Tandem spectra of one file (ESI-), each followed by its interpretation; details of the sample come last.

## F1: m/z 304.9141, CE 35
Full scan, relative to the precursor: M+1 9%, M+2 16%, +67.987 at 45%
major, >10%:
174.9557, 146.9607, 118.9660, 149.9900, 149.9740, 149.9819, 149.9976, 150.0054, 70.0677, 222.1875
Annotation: Reads as inorganic or metal-containing ion. Estimated probability 0.80. RT 13.6 min.

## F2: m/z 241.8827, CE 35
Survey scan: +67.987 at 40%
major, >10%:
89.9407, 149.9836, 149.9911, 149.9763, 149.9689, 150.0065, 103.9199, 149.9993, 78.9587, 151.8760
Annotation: Reads as inorganic or metal-containing ion. Estimated probability 0.80. RT 13.9 min.

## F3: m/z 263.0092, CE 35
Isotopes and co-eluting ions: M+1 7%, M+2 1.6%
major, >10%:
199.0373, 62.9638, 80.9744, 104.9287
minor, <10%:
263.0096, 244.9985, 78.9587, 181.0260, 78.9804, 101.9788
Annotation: Best ion formula, uncertain: C5H13O8P2-. Estimated probability 0.89. RT 14.0 min.

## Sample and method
Species: Homo sapiens
Instrument: Thermo Fusion Tribrid Orbitrap
Preparation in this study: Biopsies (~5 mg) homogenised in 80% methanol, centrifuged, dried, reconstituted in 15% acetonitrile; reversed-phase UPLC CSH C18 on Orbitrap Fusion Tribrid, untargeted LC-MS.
This injection: treatment: none (non-IBD control); clinical group: non-IBD control; material: colon biopsy; factor: Control; sample source: Biopsy
Project: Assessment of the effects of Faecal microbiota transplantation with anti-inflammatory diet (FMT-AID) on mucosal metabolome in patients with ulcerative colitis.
